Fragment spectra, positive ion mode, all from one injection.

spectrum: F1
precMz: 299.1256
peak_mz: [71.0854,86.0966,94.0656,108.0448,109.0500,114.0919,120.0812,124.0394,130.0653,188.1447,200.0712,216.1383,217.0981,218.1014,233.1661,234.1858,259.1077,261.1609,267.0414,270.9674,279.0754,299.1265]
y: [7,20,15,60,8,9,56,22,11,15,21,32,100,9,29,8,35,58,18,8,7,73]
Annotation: Probably not a sample metabolite as such: calcium adduct ion, CaC10H24N2O4Na+. Confidence 0.55. Retention 12.0 min.

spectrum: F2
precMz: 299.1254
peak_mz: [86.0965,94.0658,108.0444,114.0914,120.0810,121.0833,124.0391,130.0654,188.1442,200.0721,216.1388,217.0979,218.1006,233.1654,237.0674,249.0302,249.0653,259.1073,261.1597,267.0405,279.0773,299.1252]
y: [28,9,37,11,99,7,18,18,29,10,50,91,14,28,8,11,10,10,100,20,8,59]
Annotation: Probably not a sample metabolite as such: calcium adduct ion, CaC10H24N2O4Na+. Confidence 0.55. Retention 12.0 min.

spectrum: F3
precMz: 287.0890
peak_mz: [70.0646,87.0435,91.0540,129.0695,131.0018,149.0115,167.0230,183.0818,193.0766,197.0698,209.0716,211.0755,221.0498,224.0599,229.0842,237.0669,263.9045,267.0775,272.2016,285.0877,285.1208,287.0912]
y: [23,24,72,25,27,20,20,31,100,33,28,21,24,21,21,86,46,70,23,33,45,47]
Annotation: Fragments with one fitting formula: 91.0540 C7H7+, 70.0646 C4H8N+. Possible markers: 91.0540 (benzyl or tropylium), 70.0646 (proline immonium). Retention 12.5 min.

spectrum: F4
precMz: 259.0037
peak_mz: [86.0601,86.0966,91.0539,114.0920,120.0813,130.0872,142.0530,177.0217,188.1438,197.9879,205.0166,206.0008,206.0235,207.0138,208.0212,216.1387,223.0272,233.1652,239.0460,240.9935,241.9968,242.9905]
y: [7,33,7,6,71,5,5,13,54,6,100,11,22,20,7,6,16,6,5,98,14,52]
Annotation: C10H9Cl2N2O2+; most likely C10H8Cl2N2O2 as [M+H]+. No structure assigned. Retention 12.3 min.

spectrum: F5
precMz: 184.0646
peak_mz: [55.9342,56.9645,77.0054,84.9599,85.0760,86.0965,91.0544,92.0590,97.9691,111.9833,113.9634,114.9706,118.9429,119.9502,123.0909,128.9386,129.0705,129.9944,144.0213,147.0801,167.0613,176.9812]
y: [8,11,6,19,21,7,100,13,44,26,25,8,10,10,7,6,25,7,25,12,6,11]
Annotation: Fragments with one fitting formula: 167.0613 C11H7N2+, 91.0544 C7H7+, 86.0965 C5H12N+. Possible markers: 91.0544 (benzyl or tropylium). Retention 12.2 min.

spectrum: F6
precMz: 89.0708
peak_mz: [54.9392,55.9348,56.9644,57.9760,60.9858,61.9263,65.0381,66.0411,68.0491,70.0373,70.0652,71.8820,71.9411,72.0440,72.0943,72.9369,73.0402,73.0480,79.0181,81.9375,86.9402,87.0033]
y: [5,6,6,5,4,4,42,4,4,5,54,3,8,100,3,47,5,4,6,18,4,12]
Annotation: C3H9N2O+; most likely C3H8N2O as [M+H]+. No structure assigned. Much of the strong signal is not assigned to this ion. Retention 12.1 min.

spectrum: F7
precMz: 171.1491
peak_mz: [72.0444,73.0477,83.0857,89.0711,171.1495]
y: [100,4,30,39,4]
annotation: ["C3H6NO+ (loss of C6H13N)",null,"C6H11+ (loss of C3H8N2O)","C3H9N2O+ (loss of C6H10)","precursor"]
Annotation: C9H19N2O+; most likely C9H18N2O as [M+H]+. No structure assigned. Confidence 0.89. Retention 12.1 min.
Candidates for C9H18N2O [M+H]+, with the chance of each: 3-Cyclohexyl-1,1-dimethylurea, CN(C)C(=O)NC1CCCCC1, p=28%; something else, p=72%

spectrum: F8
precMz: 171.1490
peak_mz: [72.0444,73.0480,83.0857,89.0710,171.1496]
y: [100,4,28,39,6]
annotation: ["C3H6NO+ (loss of C6H13N)",null,"C6H11+ (loss of C3H8N2O)","C3H9N2O+ (loss of C6H10)","precursor"]
Annotation: C9H19N2O+; most likely C9H18N2O as [M+H]+. No structure assigned. Confidence 0.89. Retention 12.1 min.
Candidates for C9H18N2O [M+H]+, with the chance of each: 3-Cyclohexyl-1,1-dimethylurea, CN(C)C(=O)NC1CCCCC1, p=28%; something else, p=72%

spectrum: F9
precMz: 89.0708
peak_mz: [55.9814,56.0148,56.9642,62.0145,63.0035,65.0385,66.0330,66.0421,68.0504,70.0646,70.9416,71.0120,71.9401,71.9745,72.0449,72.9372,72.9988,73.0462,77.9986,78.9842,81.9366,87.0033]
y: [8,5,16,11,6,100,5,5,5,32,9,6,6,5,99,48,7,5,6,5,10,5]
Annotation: Tentative composition C3H9N2O+. May be an in-source fragment. Much of the strong signal is not assigned to this ion. Retention 12.2 min.

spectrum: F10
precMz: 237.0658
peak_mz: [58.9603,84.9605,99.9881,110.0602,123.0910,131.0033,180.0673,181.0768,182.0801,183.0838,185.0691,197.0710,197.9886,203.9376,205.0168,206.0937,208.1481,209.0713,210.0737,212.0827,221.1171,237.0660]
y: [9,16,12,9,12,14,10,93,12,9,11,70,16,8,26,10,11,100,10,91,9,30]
annotation: [null,null,null,null,null,null,null,"C12H9N2+ (loss of C2O2)",null,null,null,null,null,null,null,null,null,"C13H9N2O+ (loss of CO)",null,null,null,"precursor"]
Annotation: C14H9N2O2+; most likely C14H8N2O2 as [M+H]+. No structure assigned. Confidence 0.78. Retention 12.5 min.
Candidates for C14H8N2O2 [M+H]+, with the chance of each: O=CC(=O)c1ccc2ccc3cccnc3c2n1 (in silico), p=5%; 1,10-phenanthroline-2,9-dicarbaldehyde, O=Cc1ccc2ccc3ccc(C=O)nc3c2n1, p=5%; O=c1c(O)cc2nccc3c4ccccc4n1c23, p=4%; something else, p=86%

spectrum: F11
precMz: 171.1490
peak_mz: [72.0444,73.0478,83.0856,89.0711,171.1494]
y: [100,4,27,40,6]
annotation: ["C3H6NO+ (loss of C6H13N)",null,"C6H11+ (loss of C3H8N2O)","C3H9N2O+ (loss of C6H10)","precursor"]
Annotation: C9H19N2O+; most likely C9H18N2O as [M+H]+. No structure assigned. Confidence 0.89. Retention 12.1 min.
Candidates for C9H18N2O [M+H]+, with the chance of each: 3-Cyclohexyl-1,1-dimethylurea, CN(C)C(=O)NC1CCCCC1, p=28%; something else, p=72%

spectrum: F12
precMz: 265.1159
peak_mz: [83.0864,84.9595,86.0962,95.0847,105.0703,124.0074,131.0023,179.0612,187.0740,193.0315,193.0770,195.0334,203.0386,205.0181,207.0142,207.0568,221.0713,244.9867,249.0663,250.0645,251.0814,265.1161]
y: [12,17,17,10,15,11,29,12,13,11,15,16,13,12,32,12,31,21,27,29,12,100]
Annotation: Fragments with one fitting formula: 105.0703 C8H9+, 86.0962 C5H12N+. Possible markers: 86.0962 (leucine or isoleucine immonium). Retention 12.3 min.

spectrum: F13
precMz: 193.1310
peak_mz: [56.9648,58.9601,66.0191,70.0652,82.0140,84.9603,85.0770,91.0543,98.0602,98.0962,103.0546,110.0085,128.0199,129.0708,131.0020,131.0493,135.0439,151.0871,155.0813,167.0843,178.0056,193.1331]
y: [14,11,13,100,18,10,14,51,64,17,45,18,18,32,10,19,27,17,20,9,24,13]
annotation: [null,null,null,"C4H8N+",null,null,"C4H9N2+","C7H7+","C5H8NO+ (loss of C4H10NNa)","C6H12N+ (loss of C3H6NNaO)","C8H7+ (loss of CH11N2NaO)",null,null,null,null,null,null,null,null,null,null,"precursor"]
Annotation: [M+Na]+ of C9H18N2O; best candidate, uncertain: 3-Cyclohexyl-1,1-dimethylurea, CN(C)C(=O)NC1CCCCC1. This ion alone may not settle the call. Confidence 0.52. Retention 12.1 min.

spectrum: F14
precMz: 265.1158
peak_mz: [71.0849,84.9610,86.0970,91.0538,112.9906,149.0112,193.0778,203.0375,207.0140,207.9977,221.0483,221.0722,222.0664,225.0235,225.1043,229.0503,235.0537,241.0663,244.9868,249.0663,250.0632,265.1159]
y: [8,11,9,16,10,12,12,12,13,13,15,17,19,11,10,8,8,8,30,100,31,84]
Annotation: Fragments with one fitting formula: 91.0538 C7H7+, 86.0970 C5H12N+. Possible markers: 91.0538 (benzyl or tropylium). Retention 12.3 min.

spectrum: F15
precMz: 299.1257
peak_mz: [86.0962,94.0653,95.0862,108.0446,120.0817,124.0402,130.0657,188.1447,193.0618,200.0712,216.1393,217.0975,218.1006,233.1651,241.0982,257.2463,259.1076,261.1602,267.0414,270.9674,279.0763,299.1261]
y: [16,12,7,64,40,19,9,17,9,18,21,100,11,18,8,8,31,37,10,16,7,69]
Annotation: Probably not a sample metabolite as such: calcium adduct ion, CaC10H24N2O4Na+. Confidence 0.55. Retention 12.0 min.

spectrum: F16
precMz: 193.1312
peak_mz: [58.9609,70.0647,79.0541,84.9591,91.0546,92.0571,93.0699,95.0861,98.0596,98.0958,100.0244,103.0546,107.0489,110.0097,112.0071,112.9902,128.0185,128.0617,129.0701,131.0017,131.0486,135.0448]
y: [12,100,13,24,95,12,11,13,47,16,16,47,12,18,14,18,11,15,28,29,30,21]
annotation: [null,"C4H8N+","C6H7+",null,"C7H7+",null,"C7H9+","C7H11+ (loss of C2H7N2NaO)","C5H8NO+ (loss of C4H10NNa)","C6H12N+ (loss of C3H6NNaO)",null,"C8H7+ (loss of CH11N2NaO)",null,null,null,null,null,null,null,null,null,null]
Annotation: [M+Na]+ of C9H18N2O; best candidate, uncertain: 3-Cyclohexyl-1,1-dimethylurea, CN(C)C(=O)NC1CCCCC1. This ion alone may not settle the call. Confidence 0.51. Retention 12.1 min.

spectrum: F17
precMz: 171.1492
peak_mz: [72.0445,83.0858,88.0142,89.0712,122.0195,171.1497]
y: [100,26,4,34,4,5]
annotation: ["C3H6NO+ (loss of C6H13N)","C6H11+ (loss of C3H8N2O)",null,"C3H9N2O+ (loss of C6H10)",null,"precursor"]
Annotation: C9H19N2O+; most likely C9H18N2O as [M+H]+. No structure assigned. Confidence 0.88. Retention 12.0 min.
Candidates for C9H18N2O [M+H]+, with the chance of each: 3-Cyclohexyl-1,1-dimethylurea, CN(C)C(=O)NC1CCCCC1, p=27%; something else, p=73%

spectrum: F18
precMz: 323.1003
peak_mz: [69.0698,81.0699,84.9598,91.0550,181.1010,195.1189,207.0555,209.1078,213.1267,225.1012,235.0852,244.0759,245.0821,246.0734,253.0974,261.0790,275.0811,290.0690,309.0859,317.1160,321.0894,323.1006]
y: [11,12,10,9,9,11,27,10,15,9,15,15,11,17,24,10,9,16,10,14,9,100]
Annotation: Fragments with one fitting formula: 91.0550 C7H7+, 81.0699 C6H9+, 69.0698 C5H9+. Possible markers: 91.0550 (benzyl or tropylium). Retention 12.0 min.

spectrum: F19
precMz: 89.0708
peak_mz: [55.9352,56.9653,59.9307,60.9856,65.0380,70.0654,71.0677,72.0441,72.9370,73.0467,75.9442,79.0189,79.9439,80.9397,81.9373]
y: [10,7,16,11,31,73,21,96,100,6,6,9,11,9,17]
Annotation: Ion formula C3H9N2O+; adduct and structure open. May be an in-source fragment. Much of the strong signal is not assigned to this ion. Retention 12.1 min.

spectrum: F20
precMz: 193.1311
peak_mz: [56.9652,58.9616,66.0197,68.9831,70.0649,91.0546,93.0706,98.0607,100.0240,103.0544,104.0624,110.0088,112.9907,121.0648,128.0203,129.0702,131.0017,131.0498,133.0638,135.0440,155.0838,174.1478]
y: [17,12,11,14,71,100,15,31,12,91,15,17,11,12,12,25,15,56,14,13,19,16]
annotation: [null,null,null,null,"C4H8N+","C7H7+","C7H9+","C5H8NO+ (loss of C4H10NNa)",null,"C8H7+ (loss of CH11N2NaO)","C8H8+•",null,null,null,null,null,null,null,null,null,null,null]
Annotation: C9H18N2NaO+; most likely C9H18N2O as [M+Na]+. No structure assigned. This ion alone may not settle the call. Confidence 0.86. Retention 12.1 min.

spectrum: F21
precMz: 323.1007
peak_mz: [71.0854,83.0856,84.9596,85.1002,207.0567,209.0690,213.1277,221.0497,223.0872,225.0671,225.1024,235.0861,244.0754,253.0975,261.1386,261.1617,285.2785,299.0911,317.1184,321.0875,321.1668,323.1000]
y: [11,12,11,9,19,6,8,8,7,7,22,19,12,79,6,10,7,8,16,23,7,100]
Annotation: Fragments with one fitting formula: 83.0856 C6H11+, 71.0854 C5H11+. Retention 12.1 min.

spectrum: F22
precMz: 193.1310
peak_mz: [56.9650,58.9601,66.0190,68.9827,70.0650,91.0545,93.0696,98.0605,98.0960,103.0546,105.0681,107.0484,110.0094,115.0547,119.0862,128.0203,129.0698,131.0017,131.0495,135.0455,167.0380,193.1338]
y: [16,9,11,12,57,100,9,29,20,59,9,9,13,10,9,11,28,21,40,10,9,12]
annotation: [null,null,null,null,"C4H8N+","C7H7+","C7H9+","C5H8NO+ (loss of C4H10NNa)","C6H12N+ (loss of C3H6NNaO)","C8H7+ (loss of CH11N2NaO)",null,null,null,null,"C9H11+ (loss of H7N2NaO)",null,null,null,null,null,null,"precursor"]
Annotation: C9H18N2NaO+; most likely C9H18N2O as [M+Na]+. No structure assigned. This ion alone may not settle the call. Confidence 0.87. Retention 12.2 min.

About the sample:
Species: Pseudomonas aurantiaca
Instrument: maXis
Preparation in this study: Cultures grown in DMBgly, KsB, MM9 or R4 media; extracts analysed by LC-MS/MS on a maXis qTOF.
Run details: strain: PB-St2; medium: KsB
Title: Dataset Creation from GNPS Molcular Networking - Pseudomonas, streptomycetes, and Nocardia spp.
